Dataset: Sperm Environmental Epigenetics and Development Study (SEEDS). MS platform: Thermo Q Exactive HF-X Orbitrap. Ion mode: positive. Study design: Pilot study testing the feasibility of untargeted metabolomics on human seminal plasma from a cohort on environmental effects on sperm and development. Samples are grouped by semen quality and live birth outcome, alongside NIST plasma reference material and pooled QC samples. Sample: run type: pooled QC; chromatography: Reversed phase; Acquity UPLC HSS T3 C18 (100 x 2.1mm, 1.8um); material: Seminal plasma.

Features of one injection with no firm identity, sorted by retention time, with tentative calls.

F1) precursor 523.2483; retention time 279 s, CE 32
strong (>30%): 273.118 523.248 [precursor]
medium (5-30%): 110.071 [C5H8N3+] 201.123 [C9H17N2O3+]
weak (<5%): 84.045 86.097 [C5H12N+] 130.050 216.049
Which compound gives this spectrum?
Tentative composition C21H36N6NaO8+. Another ion of the same compound would help confirm this. The spectrum may be mixed.

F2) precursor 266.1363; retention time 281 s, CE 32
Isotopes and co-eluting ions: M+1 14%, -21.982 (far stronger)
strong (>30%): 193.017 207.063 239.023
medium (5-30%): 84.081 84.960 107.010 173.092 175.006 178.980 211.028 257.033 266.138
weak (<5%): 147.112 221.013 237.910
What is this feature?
Composition C12H21NNaO4+; not identified further. Another ion of the same compound would help confirm this. Much of the strong signal is not assigned to this ion.

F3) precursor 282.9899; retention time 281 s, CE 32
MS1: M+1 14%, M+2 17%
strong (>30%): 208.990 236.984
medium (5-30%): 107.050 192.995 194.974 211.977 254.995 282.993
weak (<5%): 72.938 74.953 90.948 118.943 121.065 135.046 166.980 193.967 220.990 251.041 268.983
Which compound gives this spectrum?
Precursor loses CO to 254.995, CH2O2 to 236.984, C2H2O3 to 208.990.

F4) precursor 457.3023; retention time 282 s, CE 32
strong (>30%): 72.081 [C4H10N+] 84.044 [C4H6NO+] 86.096 [C5H12N+] 116.071 [C5H10NO2+] 229.155 [C11H21N2O3+] 447.703
medium (5-30%): 70.065 [C4H8N+] 73.084 84.081 [C5H10N+] 101.071 [C4H9N2O+] 102.055 [C4H8NO2+] 110.071 [C5H8N3+] 118.087 [C5H12NO2+] 129.102 [C6H13N2O+] 355.163 356.164 392.196 398.168 407.177 439.190 448.202 448.696
Annotation?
Tentative composition C22H41N4O6+. The spectrum may be mixed.

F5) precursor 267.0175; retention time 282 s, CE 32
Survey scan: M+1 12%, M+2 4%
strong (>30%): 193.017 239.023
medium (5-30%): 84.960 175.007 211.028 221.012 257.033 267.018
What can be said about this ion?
Likely metal adduct ion.

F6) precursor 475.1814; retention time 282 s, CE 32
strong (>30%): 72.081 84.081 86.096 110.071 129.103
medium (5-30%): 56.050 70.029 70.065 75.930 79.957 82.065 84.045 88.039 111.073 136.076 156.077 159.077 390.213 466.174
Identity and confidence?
Low-mass fragments fit 159.077 C6H11N2O3+, 136.076 C8H10NO+, 129.103 C6H13N2O+, 110.071 C5H8N3+, 88.039 C3H6NO2+, 86.096 C5H12N+, 84.081 C5H10N+, 84.045 C4H6NO+, 82.065 C5H8N+, 72.081 C4H10N+, 70.065 C4H8N+, 70.029 C3H4NO+, 56.050 C3H6N+. Commonly read as 136.076 (tyrosine immonium), 110.071 (histidine immonium), 86.096 (leucine or isoleucine immonium), though other structures fit. The spectrum may be mixed.

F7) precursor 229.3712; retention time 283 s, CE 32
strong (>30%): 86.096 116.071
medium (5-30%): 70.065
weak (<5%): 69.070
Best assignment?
Unknown. The spectrum may be mixed.

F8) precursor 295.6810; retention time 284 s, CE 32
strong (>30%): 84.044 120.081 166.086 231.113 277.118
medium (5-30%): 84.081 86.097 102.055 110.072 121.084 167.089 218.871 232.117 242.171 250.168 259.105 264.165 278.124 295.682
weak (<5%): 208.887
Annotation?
Low-mass fragments fit 86.097 C5H12N+, 84.081 C5H10N+, 84.044 C4H6NO+. Commonly read as 86.097 (leucine or isoleucine immonium), 84.081 (lysine or pipecolate immonium), 84.044 (glutamate or glutamine fragment), though other structures fit.

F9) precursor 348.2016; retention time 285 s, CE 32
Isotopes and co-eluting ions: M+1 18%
strong (>30%): 85.029 [C4H5O2+] 103.039 [C4H7O3+] 348.203 [precursor]
medium (5-30%): 50.936 60.081 [C3H10N+] 84.045 [C4H6NO+] 84.080 [C5H10N+] 129.100 221.263
Best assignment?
Tentatively the lipid CAR 9:1;O3 (C16H29NO7, [M+H]+).

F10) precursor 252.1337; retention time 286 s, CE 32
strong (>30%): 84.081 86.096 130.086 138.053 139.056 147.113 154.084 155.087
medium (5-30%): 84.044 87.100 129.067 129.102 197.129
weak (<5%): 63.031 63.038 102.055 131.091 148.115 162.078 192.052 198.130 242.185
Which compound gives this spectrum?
Low-mass fragments fit 147.113 C6H15N2O2+, 130.086 C6H12NO2+, 86.096 C5H12N+, 84.081 C5H10N+, 84.044 C4H6NO+. Commonly read as 86.096 (leucine or isoleucine immonium), 84.081 (lysine or pipecolate immonium), 84.044 (glutamate or glutamine fragment), though other structures fit. The spectrum may be mixed.

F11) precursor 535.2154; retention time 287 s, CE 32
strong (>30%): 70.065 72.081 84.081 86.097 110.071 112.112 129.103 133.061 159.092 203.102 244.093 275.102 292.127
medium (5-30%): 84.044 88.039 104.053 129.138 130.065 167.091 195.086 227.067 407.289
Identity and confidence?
Formula candidates: C23H31N6O9+ 0.09. Low-mass fragments fit 159.092 C10H11N2+, 130.065 C9H8N+, 129.103 C6H13N2O+, 112.112 C7H14N+, 110.071 C5H8N3+, 88.039 C3H6NO2+, 86.097 C5H12N+, 84.081 C5H10N+, 84.044 C4H6NO+, 72.081 C4H10N+, 70.065 C4H8N+. Commonly read as 159.092 (tryptophan immonium), 130.065 (indole methylene), 110.071 (histidine immonium), though other structures fit. The spectrum may be mixed.

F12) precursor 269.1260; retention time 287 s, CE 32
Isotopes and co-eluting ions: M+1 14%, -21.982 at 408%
strong (>30%): 182.058 [C10H9NNaO+ loss of C4H9NO] 210.053 [C11H9NNaO2+ loss of C3H9N] 269.126 [precursor]
Identity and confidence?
Likely Hypaphorine, C[N+](C)(C)C(Cc1c[nH]c2ccccc12)C(=O)O (C14H18N2O2, [M+Na]+).
Chance of each structure: Hypaphorine, C[N+](C)(C)C(Cc1c[nH]c2ccccc12)C(=O)O as [M+Na]+: 0.81 | 3-(1H-indol-3-yl)-2-(propylamino)propanoic acid, CCCNC(Cc1c[nH]c2ccccc12)C(=O)O as [M+Na]+: 0.07 | something else: 0.12

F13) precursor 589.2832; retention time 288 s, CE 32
strong (>30%): 84.045 [C4H6NO+] 86.097 [C5H12N+] 110.071 [C5H8N3+] 201.124 [C9H17N2O3+]
medium (5-30%): 70.065 [C4H8N+] 72.081 [C4H10N+] 83.060 [C4H7N2+] 84.081 [C5H10N+] 87.055 [C3H7N2O+] 87.100 88.039 [C3H6NO2+] 101.071 [C4H9N2O+] 111.075 129.102 [C6H13N2O+] 132.102 [C6H14NO2+] 202.127 226.081 229.116 298.141 343.158 [C9H23N6O8+] 571.266 589.289 [precursor]
Which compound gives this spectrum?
Ion C24H41N6O11+, likely [M+H]+ of C24H40N6O11; structure open. Likely class: Carboxylic acids and derivatives. This scan alone may not settle the call. The spectrum may be mixed.

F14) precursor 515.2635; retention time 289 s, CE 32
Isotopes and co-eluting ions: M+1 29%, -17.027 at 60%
strong (>30%): 70.065 [C4H8N+] 84.044 [C4H6NO+] 84.081 [C5H10N+] 110.071 [C5H8N3+] 129.102 [C6H13N2O+] 210.053 [C11H9NNaO2+] 269.127 [C14H18N2NaO2+]
medium (5-30%): 72.081 [C4H10N+] 86.096 [C5H12N+] 101.071 [C4H9N2O+] 102.055 [C4H8NO2+] 182.057 247.042
Identity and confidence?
Tentative composition C28H36N4NaO4+. Another ion of the same compound would help confirm this.

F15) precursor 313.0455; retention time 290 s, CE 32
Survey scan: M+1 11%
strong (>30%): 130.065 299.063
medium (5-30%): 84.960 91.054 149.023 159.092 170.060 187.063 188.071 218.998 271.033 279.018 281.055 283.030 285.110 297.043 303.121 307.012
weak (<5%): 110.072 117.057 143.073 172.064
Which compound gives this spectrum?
Low-mass fragments fit 91.054 C7H7+. Commonly read as 91.054 (benzyl or tropylium), though other structures fit.
